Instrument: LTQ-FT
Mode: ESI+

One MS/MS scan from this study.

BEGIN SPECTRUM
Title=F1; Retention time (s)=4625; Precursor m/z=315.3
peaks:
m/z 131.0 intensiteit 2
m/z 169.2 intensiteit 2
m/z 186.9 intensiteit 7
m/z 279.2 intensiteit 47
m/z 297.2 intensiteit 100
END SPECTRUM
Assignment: Ion formula probably C18H35O4+. This spectrum alone may not be enough to confirm it.
